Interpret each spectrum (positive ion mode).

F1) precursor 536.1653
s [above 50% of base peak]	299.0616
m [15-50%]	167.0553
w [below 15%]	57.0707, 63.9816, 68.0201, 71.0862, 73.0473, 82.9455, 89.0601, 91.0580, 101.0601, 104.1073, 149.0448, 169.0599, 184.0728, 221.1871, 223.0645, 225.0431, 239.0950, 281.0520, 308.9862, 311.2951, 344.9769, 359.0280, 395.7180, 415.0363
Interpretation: Likely siloxane background ion. Elutes at 17.9 min.

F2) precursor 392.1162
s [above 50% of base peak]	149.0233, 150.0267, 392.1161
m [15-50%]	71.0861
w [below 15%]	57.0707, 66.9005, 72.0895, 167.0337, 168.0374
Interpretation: Fragments with one fitting formula: 71.0861 C5H11+, 57.0707 C4H9+. Elutes at 18.1 min.

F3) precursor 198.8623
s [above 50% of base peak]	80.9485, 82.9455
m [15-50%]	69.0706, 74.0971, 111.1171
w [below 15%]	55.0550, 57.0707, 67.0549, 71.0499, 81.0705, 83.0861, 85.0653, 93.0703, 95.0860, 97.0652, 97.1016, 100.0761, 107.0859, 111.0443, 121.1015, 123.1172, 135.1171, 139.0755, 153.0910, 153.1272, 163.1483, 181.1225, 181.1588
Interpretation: No annotation. Elutes at 18.1 min.

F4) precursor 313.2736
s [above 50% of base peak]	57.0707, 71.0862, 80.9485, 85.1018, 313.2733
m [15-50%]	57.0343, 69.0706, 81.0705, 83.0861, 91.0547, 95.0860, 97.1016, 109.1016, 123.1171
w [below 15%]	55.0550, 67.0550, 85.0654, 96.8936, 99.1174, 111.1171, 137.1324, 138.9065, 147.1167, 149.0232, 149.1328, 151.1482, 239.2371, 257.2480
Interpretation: Fragment formulas: 71.0862 C5H11+, 57.0707 C4H9+. Composition C19H37O3+; not identified further. Elutes at 18.2 min.

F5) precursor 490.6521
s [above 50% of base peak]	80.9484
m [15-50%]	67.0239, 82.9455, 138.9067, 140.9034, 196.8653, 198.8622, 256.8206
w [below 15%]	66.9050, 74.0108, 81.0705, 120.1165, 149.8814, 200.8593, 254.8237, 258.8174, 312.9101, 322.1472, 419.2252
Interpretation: Likely inorganic or metal-containing ion. Elutes at 18.2 min.

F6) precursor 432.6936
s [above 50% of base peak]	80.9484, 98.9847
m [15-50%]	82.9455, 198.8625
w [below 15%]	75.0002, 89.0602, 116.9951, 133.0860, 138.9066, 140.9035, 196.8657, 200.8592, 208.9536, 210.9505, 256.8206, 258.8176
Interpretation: Likely inorganic or metal-containing ion. Elutes at 18.2 min.

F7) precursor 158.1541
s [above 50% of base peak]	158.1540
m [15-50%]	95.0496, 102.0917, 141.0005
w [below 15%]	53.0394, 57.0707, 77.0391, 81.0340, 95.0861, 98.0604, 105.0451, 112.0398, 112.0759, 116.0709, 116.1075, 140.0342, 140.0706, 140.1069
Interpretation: Mass differences fit C4H8 to 102.0917. Fragments: 102.0917 C5H12NO+, 53.0394 C4H5+. Likely formula C9H19NO ([M+H]+, ion C9H20NO+). Elutes at 18.3 min.

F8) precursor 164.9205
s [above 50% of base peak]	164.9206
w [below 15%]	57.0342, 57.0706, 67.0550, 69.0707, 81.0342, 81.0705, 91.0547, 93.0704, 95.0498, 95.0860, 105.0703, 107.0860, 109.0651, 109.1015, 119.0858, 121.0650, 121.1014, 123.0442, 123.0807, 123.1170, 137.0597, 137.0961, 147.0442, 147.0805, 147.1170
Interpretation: Unassigned. Elutes at 18.3 min.

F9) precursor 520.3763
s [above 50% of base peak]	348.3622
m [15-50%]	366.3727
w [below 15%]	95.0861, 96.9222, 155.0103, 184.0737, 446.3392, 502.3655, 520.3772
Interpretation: Main product ions: 502.3655 C27H53NO5P+, 446.3392 C24H49NO4P+, 366.3727 C24H48NO+, 348.3622 C24H46N+, 155.0103 C3H8O5P+. Probably LPC O-19:2, C27H54NO6P, as [M+H]+. Elutes at 18.3 min.

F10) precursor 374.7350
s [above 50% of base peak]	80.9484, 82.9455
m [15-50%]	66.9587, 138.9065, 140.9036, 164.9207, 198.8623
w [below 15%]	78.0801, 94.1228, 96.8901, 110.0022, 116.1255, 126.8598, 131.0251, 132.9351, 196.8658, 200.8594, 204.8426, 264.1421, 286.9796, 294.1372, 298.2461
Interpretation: Likely inorganic or metal-containing ion. Elutes at 18.3 min.

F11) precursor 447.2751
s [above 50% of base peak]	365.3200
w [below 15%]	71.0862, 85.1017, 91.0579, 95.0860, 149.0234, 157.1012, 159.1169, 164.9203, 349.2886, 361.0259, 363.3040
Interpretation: Fragments with one fitting formula: 159.1169 C12H15+, 157.1012 C12H13+. Elutes at 18.3 min.

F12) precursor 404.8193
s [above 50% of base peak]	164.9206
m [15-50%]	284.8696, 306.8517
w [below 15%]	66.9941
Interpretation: Likely inorganic or metal-containing ion. Elutes at 18.4 min.

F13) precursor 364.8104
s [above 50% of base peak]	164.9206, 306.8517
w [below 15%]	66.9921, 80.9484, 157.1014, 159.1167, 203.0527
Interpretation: Likely inorganic or metal-containing ion. Elutes at 18.4 min.

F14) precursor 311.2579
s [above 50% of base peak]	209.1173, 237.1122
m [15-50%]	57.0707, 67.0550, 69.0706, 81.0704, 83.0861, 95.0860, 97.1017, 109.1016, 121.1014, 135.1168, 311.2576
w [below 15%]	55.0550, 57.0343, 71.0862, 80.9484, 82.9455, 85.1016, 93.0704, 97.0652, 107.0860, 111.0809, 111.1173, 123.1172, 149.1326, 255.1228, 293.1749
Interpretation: Fragment formulas: 97.1017 C7H13+, 95.0860 C7H11+, 83.0861 C6H11+, 69.0706 C5H9+. Composition C19H35O3+; not identified further. Elutes at 18.4 min.

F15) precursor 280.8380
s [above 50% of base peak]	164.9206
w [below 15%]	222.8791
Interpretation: Likely inorganic or metal-containing ion. Elutes at 18.4 min.

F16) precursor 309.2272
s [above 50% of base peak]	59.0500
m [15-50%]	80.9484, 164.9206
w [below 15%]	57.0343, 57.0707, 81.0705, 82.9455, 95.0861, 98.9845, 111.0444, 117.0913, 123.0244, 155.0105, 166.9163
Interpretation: Likely formula C15H32O6 ([M+H]+, ion C15H33O6+). Elutes at 18.4 min.
Possible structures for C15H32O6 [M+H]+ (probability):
- PPG (5), CC(O)COC(C)COC(C)COC(C)COC(C)CO, p=30%
- CC(O)COCC(C)OC(C)COCC(C)OC(C)CO, p=5%
- CC(O)COC(C)COCC(C)OCC(C)OCC(C)O, p=3%
- something else, p=62%

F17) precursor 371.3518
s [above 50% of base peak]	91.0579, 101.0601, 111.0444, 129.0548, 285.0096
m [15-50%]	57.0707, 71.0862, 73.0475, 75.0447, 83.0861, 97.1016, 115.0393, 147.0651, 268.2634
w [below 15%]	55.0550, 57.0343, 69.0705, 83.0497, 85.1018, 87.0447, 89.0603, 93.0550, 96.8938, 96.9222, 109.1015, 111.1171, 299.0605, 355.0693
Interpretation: Main product ions: 101.0601 C5H9O2+, 71.0862 C5H11+, 57.0707 C4H9+. Tentative composition C23H47O3+. Elutes at 18.6 min.

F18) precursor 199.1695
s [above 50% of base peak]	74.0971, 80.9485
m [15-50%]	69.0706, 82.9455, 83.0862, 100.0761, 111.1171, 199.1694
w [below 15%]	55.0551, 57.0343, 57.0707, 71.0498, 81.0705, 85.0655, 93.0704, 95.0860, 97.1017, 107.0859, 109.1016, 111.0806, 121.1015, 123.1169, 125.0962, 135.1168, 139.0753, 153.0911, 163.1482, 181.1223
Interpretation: Mass differences fit 2 H2O to 163.1482. Peaks explained: 163.1482 C12H19+, 111.1171 C8H15+, 107.0859 C8H11+, 83.0862 C6H11+, 81.0705 C6H9+, 69.0706 C5H9+. Likely formula C12H22O2 ([M+H]+, ion C12H23O2+). Much of the strong signal is not assigned to this ion. Elutes at 18.7 min.

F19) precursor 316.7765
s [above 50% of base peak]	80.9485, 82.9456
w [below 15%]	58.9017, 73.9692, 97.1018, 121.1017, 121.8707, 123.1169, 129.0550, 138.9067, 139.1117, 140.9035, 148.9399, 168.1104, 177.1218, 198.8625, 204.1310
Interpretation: Likely inorganic or metal-containing ion. Elutes at 18.7 min.

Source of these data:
Species named by the depositors: Bathymodiolus antarcticus|1684310
Instrument: Q Exactive
Preparation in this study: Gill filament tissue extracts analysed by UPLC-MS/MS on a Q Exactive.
Run details: material: gill filament
Data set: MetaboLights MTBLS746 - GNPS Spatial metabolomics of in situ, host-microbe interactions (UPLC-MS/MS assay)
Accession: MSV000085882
